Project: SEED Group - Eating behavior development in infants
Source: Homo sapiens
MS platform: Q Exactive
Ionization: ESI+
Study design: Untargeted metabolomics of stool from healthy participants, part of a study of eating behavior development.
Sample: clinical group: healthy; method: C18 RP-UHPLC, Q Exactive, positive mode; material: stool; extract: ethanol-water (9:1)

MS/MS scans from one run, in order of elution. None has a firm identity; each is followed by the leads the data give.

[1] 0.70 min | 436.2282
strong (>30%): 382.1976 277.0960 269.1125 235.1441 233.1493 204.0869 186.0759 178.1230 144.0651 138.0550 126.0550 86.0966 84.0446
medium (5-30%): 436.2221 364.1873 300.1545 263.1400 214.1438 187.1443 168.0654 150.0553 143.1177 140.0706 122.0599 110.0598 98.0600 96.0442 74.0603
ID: Likely formula C18H33N3O9 ([M+H]+, ion C18H34N3O9+). Class: Organooxygen compounds. This scan alone may not settle the call. Confidence 0.83.
Peak assignments: 74.0603 = C3H8NO+ | 84.0446 = C4H6NO+ | 86.0966 = C5H12N+ | 96.0442 = C5H6NO+ | 98.0600 = C5H8NO+ | 110.0598 = C6H8NO+ | 122.0599 = C7H8NO+ | 126.0550 = C6H8NO2+ | 138.0550 = C7H8NO2+ | 140.0706 = C7H10NO2+ | 143.1177 = C7H15N2O+ | 144.0651 = C6H10NO3+ | 150.0553 = C8H8NO2+ | 168.0654 = C8H10NO3+ | 178.1230 = C11H16NO+ | 186.0759 = C8H12NO4+ | 187.1443 = C9H19N2O2+ | 204.0869 = C8H14NO5+ | 214.1438 = C11H20NO3+ | 233.1493 = C10H21N2O4+ | 235.1441 = C13H19N2O2+ | 300.1545 = C13H22N3O5+ (C5H12O4 lost) | 364.1873 = C18H26N3O5+ (H8O4 lost) | 382.1976 = C18H28N3O6+ (3 H2O lost)
Candidates for C18H33N3O9 [M+H]+, with the chance of each: CC(=O)NC1C(OC(C)C(N)C(=O)NC(CC(C)C)C(=O)O)OC(CO)C(O)C1O (in silico), p=8% | CCC(C)C(NC(=O)C(N)C(C)OC1OC(CO)C(O)C(O)C1NC(C)=O)C(=O)O (in silico), p=5% | something else, p=87%

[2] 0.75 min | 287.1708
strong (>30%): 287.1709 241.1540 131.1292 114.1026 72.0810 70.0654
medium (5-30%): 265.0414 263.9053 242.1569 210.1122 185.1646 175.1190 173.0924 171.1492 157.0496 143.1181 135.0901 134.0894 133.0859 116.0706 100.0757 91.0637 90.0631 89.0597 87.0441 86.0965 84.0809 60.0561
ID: Ion formula probably C12H23N4O4+. Confidence 0.61.
Peak assignments: 70.0654 = C4H8N+ | 72.0810 = C4H10N+ | 84.0809 = C5H10N+ | 86.0965 = C5H12N+ | 87.0441 = C4H7O2+ | 89.0597 = C4H9O2+ (C8H14N4O2 lost) | 100.0757 = C5H10NO+ (C7H13N3O3 lost) | 114.1026 = C5H12N3+ (C7H11NO4 lost) | 116.0706 = C5H10NO2+ (C7H13N3O2 lost) | 131.1292 = C5H15N4+ (C7H8O4 lost) | 143.1181 = C7H15N2O+ (C5H8N2O3 lost) | 157.0496 = C7H9O4+ (C5H14N4 lost) | 171.1492 = C9H19N2O+ (C3H4N2O3 lost) | 173.0924 = C7H13N2O3+ (C5H10N2O lost) | 175.1190 = C6H15N4O2+ (C6H8O2 lost) | 185.1646 = C10H21N2O+ (C2H2N2O3 lost) | 210.1122 = C11H16NO3+ (CH7N3O lost) | 287.1709 = C12H23N4O4+ (precursor)

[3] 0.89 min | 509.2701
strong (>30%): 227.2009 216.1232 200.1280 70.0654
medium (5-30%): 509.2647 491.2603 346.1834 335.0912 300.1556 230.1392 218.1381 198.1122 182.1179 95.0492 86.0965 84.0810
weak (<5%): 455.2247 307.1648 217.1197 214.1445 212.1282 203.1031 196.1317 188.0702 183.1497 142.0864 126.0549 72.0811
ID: Tentative formulas, best first: C22H41N2O11+ (91% of fragment height). Assuming C22H41N2O11+: assigned ions: 491.2603 C22H39N2O10+, 455.2247 C18H35N2O11+, 230.1392 C11H20NO4+, 227.2009 C14H27O2+, 218.1381 C10H20NO4+, 216.1232 C10H18NO4+, 214.1445 C11H20NO3+, 212.1282 C11H18NO3+, 200.1280 C10H18NO3+, 198.1122 C10H16NO3+, 182.1179 C10H16NO2+, 142.0864 C7H12NO2+, 95.0492 C6H7O+, 86.0965 C5H12N+, 84.0810 C5H10N+, 70.0654 C4H8N+.

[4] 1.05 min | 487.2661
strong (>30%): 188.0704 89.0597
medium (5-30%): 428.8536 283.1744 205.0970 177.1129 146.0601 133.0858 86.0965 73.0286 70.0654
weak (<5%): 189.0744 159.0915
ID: Low-mass fragments fit 89.0597 C4H9O2+, 86.0965 C5H12N+, 73.0286 C3H5O2+, 70.0654 C4H8N+. Possible markers: 89.0597 (polyethylene glycol unit).

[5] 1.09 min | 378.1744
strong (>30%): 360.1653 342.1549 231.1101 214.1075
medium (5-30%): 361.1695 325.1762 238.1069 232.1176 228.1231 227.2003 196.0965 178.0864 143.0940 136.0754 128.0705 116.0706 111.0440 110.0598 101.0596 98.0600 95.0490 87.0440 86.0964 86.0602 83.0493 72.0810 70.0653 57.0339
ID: Likely formula C16H27NO9 ([M+H]+, ion C16H28NO9+). Confidence 0.81.
Peak assignments: 57.0339 = C3H5O+ | 70.0653 = C4H8N+ | 72.0810 = C4H10N+ | 83.0493 = C5H7O+ | 86.0602 = C4H8NO+ | 86.0964 = C5H12N+ | 87.0440 = C4H7O2+ | 95.0490 = C6H7O+ | 98.0600 = C5H8NO+ | 101.0596 = C5H9O2+ | 110.0598 = C6H8NO+ | 111.0440 = C6H7O2+ | 116.0706 = C5H10NO2+ | 128.0705 = C6H10NO2+ | 136.0754 = C8H10NO+ | 178.0864 = C10H12NO2+ | 196.0965 = C10H14NO3+ (C6H14O6 lost) | 214.1075 = C10H16NO4+ (C6H12O5 lost) | 227.2003 = C14H27O2+ (C2HNO7 lost) | 228.1231 = C11H18NO4+ (C5H10O5 lost) | 232.1176 = C10H18NO5+ (C6H10O4 lost) | 342.1549 = C16H24NO7+ (2 H2O lost) | 360.1653 = C16H26NO8+ (H2O lost)

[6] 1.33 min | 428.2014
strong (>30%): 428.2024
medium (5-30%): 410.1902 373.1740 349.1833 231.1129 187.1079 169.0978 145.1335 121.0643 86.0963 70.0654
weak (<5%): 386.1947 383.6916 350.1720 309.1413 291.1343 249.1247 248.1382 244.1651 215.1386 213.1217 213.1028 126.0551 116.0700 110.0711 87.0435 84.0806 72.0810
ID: Tentative formulas, best first: C19H30N3O8+ (87% of fragment height). Precursor loses H2O to 410.1902. Low-mass fragments fit 145.1335 C7H17N2O+, 126.0551 C6H8NO2+, 116.0700 C5H10NO2+, 110.0711 C5H8N3+, 87.0435 C4H7O2+, 86.0963 C5H12N+, 84.0806 C5H10N+, 72.0810 C4H10N+, 70.0654 C4H8N+. Possible markers: 86.0963 (leucine or isoleucine immonium), 70.0654 (proline immonium).

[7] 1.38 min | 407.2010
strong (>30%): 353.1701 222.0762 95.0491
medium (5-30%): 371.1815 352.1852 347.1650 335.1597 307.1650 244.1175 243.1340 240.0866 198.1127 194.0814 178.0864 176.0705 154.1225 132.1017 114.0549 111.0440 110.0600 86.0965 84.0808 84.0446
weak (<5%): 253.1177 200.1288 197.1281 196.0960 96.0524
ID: Likely formula C17H30N2O9 ([M+H]+, ion C17H31N2O9+). Confidence 0.75.
Peak assignments: 84.0446 = C4H6NO+ | 84.0808 = C5H10N+ | 86.0965 = C5H12N+ | 95.0491 = C6H7O+ | 110.0600 = C6H8NO+ | 111.0440 = C6H7O2+ | 114.0549 = C5H8NO2+ | 132.1017 = C6H14NO2+ | 154.1225 = C9H16NO+ | 176.0705 = C10H10NO2+ | 178.0864 = C10H12NO2+ | 194.0814 = C10H12NO3+ | 196.0960 = C10H14NO3+ | 197.1281 = C10H17N2O2+ | 198.1127 = C10H16NO3+ | 200.1288 = C10H18NO3+ | 222.0762 = C11H12NO4+ (C6H19NO5 lost) | 243.1340 = C11H19N2O4+ (C6H12O5 lost) | 244.1175 = C11H18NO5+ (C6H13NO4 lost) | 307.1650 = C16H23N2O4+ (CH8O5 lost) | 335.1597 = C17H23N2O5+ (H8O4 lost) | 353.1701 = C17H25N2O6+ (3 H2O lost) | 371.1815 = C17H27N2O7+ (2 H2O lost)

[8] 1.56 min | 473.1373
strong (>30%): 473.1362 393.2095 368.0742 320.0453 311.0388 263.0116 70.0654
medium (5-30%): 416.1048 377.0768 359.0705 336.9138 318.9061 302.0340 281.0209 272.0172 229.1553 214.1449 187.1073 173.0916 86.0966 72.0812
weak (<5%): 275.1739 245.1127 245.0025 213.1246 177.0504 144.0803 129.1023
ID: Low-mass fragments fit 173.0916 C7H13N2O3+, 144.0803 C10H10N+, 129.1023 C6H13N2O+, 86.0966 C5H12N+, 72.0812 C4H10N+, 70.0654 C4H8N+. Possible markers: 86.0966 (leucine or isoleucine immonium), 70.0654 (proline immonium).

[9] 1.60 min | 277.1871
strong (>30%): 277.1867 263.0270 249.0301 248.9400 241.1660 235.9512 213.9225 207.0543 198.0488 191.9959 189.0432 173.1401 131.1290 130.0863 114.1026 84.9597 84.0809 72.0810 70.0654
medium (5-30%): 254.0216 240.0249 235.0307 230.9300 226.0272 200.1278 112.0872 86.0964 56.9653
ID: Precursor loses 2 H2O to 241.1660, C6H10O4 to 131.1290. Low-mass fragments fit 131.1290 C5H15N4+, 130.0863 C6H12NO2+, 114.1026 C5H12N3+, 112.0872 C5H10N3+, 86.0964 C5H12N+, 84.0809 C5H10N+, 72.0810 C4H10N+, 70.0654 C4H8N+. Possible markers: 86.0964 (leucine or isoleucine immonium), 84.0809 (lysine or pipecolate immonium), 70.0654 (proline immonium).

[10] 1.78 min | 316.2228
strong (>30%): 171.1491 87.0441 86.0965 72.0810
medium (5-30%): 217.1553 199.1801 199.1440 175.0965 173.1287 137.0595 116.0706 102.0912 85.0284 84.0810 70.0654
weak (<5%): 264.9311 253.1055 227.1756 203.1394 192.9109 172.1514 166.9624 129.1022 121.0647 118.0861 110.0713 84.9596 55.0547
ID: Tentatively CC(C)C(N)C(=O)NC(C(=O)NC(C(=O)O)C(C)C)C(C)C or a related isomer (C15H29N3O4, [M+H]+). Confidence 0.68.
Peak assignments: 55.0547 = C4H7+ | 70.0654 = C4H8N+ | 72.0810 = C4H10N+ | 84.0810 = C5H10N+ | 85.0284 = C4H5O2+ | 86.0965 = C5H12N+ | 87.0441 = C4H7O2+ | 102.0912 = C5H12NO+ | 116.0706 = C5H10NO2+ | 129.1022 = C6H13N2O+ (C9H17NO3 lost) | 137.0595 = C8H9O2+ (C7H21N3O2 lost) | 171.1491 = C9H19N2O+ (C6H11NO3 lost) | 173.1287 = C8H17N2O2+ (C7H13NO2 lost) | 175.0965 = C8H15O4+ (C7H15N3 lost) | 199.1440 = C10H19N2O2+ (C5H11NO2 lost) | 199.1801 = C11H23N2O+ (C4H7NO3 lost) | 203.1394 = C9H19N2O3+ (C6H11NO lost) | 217.1553 = C10H21N2O3+ (C5H9NO lost)
Candidates for C15H29N3O4 [M+H]+, with the chance of each: CC(C)C(N)C(=O)NC(C(=O)NC(C(=O)O)C(C)C)C(C)C, p=68% | something else, p=32%

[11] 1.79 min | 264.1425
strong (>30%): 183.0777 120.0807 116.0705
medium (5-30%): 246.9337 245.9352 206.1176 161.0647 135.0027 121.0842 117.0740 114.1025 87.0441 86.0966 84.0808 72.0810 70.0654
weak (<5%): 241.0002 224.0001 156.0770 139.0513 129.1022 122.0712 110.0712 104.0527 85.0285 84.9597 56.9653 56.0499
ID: Low-mass fragments fit 120.0807 C8H10N+, 116.0705 C5H10NO2+, 114.1025 C5H12N3+, 87.0441 C4H7O2+, 86.0966 C5H12N+, 84.0808 C5H10N+, 72.0810 C4H10N+, 70.0654 C4H8N+. Possible markers: 120.0807 (phenylalanine immonium), 70.0654 (proline immonium).

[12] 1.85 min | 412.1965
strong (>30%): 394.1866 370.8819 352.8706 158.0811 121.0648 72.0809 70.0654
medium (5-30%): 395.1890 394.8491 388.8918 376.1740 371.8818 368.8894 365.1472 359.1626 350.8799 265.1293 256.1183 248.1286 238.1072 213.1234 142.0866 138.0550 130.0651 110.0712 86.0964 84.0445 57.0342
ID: Likely formula C20H29NO8 ([M+H]+, ion C20H30NO8+). Confidence 0.89.
Peak assignments: 57.0342 = C3H5O+ | 70.0654 = C4H8N+ | 72.0809 = C4H10N+ | 84.0445 = C4H6NO+ | 86.0964 = C5H12N+ | 121.0648 = C8H9O+ | 130.0651 = C9H8N+ | 138.0550 = C7H8NO2+ | 142.0866 = C7H12NO2+ | 158.0811 = C7H12NO3+ | 238.1072 = C12H16NO4+ (C8H14O4 lost) | 248.1286 = C14H18NO3+ (C6H12O5 lost) | 256.1183 = C12H18NO5+ (C8H12O3 lost) | 265.1293 = C11H21O7+ (C9H9NO lost) | 376.1740 = C20H26NO6+ (2 H2O lost) | 394.1866 = C20H28NO7+ (H2O lost)

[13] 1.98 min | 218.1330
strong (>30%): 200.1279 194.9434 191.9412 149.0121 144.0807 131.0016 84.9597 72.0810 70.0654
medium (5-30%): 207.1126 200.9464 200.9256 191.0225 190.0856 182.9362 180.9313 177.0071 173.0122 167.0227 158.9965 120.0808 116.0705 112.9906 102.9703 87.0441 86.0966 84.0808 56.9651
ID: Low-mass fragments fit 86.0966 C5H12N+, 84.0808 C5H10N+, 72.0810 C4H10N+, 70.0654 C4H8N+. Possible markers: 86.0966 (leucine or isoleucine immonium), 84.0808 (lysine or pipecolate immonium), 70.0654 (proline immonium).

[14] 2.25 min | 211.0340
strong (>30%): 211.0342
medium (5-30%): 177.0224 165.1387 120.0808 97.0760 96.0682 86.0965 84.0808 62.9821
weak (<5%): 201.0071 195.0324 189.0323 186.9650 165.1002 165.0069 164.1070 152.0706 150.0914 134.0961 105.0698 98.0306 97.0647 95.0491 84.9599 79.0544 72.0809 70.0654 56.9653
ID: No confident match or formula.

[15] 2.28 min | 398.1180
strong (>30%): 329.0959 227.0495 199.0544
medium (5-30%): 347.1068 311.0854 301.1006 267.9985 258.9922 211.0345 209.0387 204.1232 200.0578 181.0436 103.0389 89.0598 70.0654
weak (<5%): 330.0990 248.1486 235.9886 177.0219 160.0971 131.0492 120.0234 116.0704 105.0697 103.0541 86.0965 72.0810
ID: Low-mass fragments fit 103.0389 C4H7O3+, 89.0598 C4H9O2+, 70.0654 C4H8N+. Possible markers: 70.0654 (proline immonium).
